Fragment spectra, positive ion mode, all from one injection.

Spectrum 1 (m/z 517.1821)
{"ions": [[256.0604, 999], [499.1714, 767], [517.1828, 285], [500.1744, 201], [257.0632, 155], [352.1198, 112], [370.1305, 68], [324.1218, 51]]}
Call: Neutral losses: H2O to 499.1714. tR 3.6 min.

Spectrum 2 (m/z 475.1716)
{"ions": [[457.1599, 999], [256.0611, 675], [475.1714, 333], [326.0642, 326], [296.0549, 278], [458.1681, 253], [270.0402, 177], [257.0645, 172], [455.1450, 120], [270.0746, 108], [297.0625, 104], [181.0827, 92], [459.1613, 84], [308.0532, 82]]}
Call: Candidate ion formulas, none certain: C24H31N2O4S2+ (score 0.16, explains 90%). Neutral losses: H2O to 457.1599. tR 3.5 min.

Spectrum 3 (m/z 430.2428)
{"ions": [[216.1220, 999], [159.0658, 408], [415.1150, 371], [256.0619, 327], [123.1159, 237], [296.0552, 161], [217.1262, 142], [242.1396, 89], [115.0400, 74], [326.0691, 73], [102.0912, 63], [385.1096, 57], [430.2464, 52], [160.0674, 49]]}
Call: Ion formula probably C21H36NO8+. A better scan would help confirm this. tR 3.0 min.

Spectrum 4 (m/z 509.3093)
{"ions": [[509.3085, 999, "C26H46NaO8+ precursor"], [507.2941, 832], [323.1463, 515, "C15H24NaO6+ (C11H22O2 lost)"], [305.1356, 269, "C15H22NaO5+"], [133.0995, 264], [373.2730, 259, "C24H37O3+ (C2H9NaO5 lost)"], [491.2954, 255, "C26H44NaO7+ (H2O lost)"], [492.3030, 247, "C26H45NaO7+•"], [111.0785, 217, "C5H12NaO+"], [183.1371, 212, "C11H19O2+"], [107.0851, 209, "C8H11+"], [291.1932, 197], [435.2700, 176, "C23H40NaO6+ (C3H6O2 lost)"], [211.0572, 172, "C8H12NaO5+"]]}
Call: Ion formula probably C26H46NaO8+. A better scan would help confirm this. tR 4.0 min.

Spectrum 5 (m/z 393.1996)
{"ions": [[393.1999, 999, "C18H30N2NaO6+ precursor"], [207.1355, 216, "C11H20NaO2+ (C7H10N2O4 lost)"], [304.1513, 112, "C15H23NNaO4+ (C3H7NO2 lost)"], [322.1631, 112, "C17H24NO5+ (CH6NNaO lost)"], [349.1742, 72], [251.1253, 69, "C12H20NaO4+ (C6H10N2O2 lost)"], [375.1884, 40, "C18H28N2NaO5+ (H2O lost)"], [149.0222, 37, "C8H5O3+"], [163.0833, 30, "C7H12N2NaO+"], [208.1398, 26], [183.0728, 22, "C6H12N2NaO3+"], [278.1365, 22], [122.0205, 20, "C4H5NNaO2+"], [207.1043, 20]]}
Call: Ion formula probably C18H30N2NaO6+. tR 3.0 min.

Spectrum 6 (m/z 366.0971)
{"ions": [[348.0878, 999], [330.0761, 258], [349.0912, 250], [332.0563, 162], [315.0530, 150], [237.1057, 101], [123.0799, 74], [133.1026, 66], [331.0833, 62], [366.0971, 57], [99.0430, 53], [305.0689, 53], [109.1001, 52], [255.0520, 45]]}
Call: Neutral losses: 2 H2O to 330.0761. tR 3.7 min.

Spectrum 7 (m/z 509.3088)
{"ions": [[387.2875, 999, "C25H39O3+ (CH7NaO5 lost)"], [509.3096, 763, "C26H46NaO8+ precursor"], [491.2991, 478], [388.2914, 252], [429.2979, 186, "C25H42NaO4+ (CH4O4 lost)"], [159.1166, 166, "C12H15+"], [223.0951, 153, "C12H15O4+"], [492.3021, 141], [291.1932, 135], [443.2773, 109], [307.1518, 88, "C15H24NaO5+"], [133.1019, 81], [507.2942, 64], [135.1159, 61, "C10H15+"]]}
Call: Ion formula probably C26H46NaO8+. A better scan would help confirm this. tR 4.0 min.

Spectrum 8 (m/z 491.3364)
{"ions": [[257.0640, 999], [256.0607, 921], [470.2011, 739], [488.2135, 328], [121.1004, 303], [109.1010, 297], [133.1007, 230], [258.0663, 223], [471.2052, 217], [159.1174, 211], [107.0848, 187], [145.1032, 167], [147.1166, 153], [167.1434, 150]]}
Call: Ion formula probably C29H47O6+. Much of the strong signal is not assigned to this ion. tR 4.0 min.

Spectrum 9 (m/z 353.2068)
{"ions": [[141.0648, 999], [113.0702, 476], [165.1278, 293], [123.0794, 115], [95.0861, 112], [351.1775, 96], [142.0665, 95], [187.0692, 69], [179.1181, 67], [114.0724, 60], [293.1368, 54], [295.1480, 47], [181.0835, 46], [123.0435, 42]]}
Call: Candidate ion formulas, none certain: C18H29N2O5+ (score 0.25, explains 42%). By mass alone: 141.0648 C6H9N2O2+, 113.0702 C5H9N2O+. tR 3.2 min.

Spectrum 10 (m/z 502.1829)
{"ions": [[256.0604, 999, "C14H10NO4+"], [257.0640, 181], [274.0723, 174], [184.0961, 132, "C9H14NO3+"], [502.1823, 111, "C27H29NNaO7+ precursor"], [484.1701, 65, "C27H27NNaO6+ (H2O lost)"], [229.1204, 38], [275.0752, 33]]}
Call: Ion formula probably C27H29NNaO7+. tR 3.3 min.

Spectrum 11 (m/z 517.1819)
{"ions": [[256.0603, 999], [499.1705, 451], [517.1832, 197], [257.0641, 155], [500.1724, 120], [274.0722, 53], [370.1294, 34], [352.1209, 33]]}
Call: Candidate ion formulas, none certain: C25H29N2O10+ (score 0.54, explains 81%). Assuming C25H29N2O10+: fragment formulas: 499.1705 C25H27N2O9+, 256.0603 C14H10NO4+. Neutral losses: H2O to 499.1705. tR 3.6 min.

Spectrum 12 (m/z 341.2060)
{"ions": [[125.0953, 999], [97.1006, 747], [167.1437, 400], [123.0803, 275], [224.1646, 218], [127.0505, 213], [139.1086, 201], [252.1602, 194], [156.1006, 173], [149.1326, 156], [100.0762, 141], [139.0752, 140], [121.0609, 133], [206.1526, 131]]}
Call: By mass alone: 149.1326 C11H17+, 139.0752 C8H11O2+, 97.1006 C7H13+. tR 3.9 min.

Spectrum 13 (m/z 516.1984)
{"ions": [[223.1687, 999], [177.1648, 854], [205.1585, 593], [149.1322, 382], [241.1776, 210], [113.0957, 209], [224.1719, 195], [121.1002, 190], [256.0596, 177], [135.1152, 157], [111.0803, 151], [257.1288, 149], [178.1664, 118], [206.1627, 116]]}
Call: By mass alone: 149.1322 C11H17+, 121.1002 C9H13+, 113.0957 C7H13O+, 111.0803 C7H11O+. tR 3.5 min.

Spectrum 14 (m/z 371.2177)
{"ions": [[141.0657, 999, "C6H9N2O2+"], [165.1272, 611, "C11H17O+"], [142.0858, 578, "C7H12NO2+"], [113.0952, 416, "C7H13O+"], [113.0701, 409, "C5H9N2O+"], [140.0701, 326, "C7H10NO2+"], [123.0802, 308], [97.1011, 288, "C7H13+"], [114.0914, 281, "C6H12NO+"], [141.0900, 272, "C8H13O2+"], [112.0746, 252, "C6H10NO+"], [95.0857, 251, "C7H11+"], [115.0859, 221, "C5H11N2O+"], [161.0915, 172, "C6H13N2O3+"]]}
Call: Ion formula probably C18H31N2O6+. This ion alone may not settle the call. tR 3.0 min.

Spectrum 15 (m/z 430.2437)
{"ions": [[216.1229, 999, "C10H18NO4+"], [159.0646, 319, "C7H11O4+ (piece *CCOC(=O)CCC(=O)OC)"], [123.1164, 162, "C9H15+"], [115.0384, 120, "C5H7O3+ (piece *C(=O)CCC(=O)OC)"], [217.1266, 104], [430.2451, 92, "C21H36NO8+ precursor"], [102.0909, 83, "C5H12NO+"], [415.1182, 74], [242.1391, 54], [256.0590, 49], [99.0441, 45, "C5H7O2+"], [176.0915, 35], [84.0809, 33]]}
Call: [M+H]+ of C21H35NO8, probably COC(=O)CCC(=O)OCCN1C(C)(C)CC(OC(=O)CCC(=O)OC)CC1(C)C. Class: Carboxylic acids and derivatives. tR 3.0 min.
Candidates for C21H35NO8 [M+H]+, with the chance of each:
- COC(=O)CCC(=O)OCCN1C(C)(C)CC(OC(=O)CCC(=O)OC)CC1(C)C 0.78
- something else 0.22

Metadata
Source: Acrophialophora levis
Acquired on: impact HD
Preparation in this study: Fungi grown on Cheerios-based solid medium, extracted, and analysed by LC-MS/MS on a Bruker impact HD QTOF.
Material: fungal culture extract
Medium: Cheerios-based medium
Study: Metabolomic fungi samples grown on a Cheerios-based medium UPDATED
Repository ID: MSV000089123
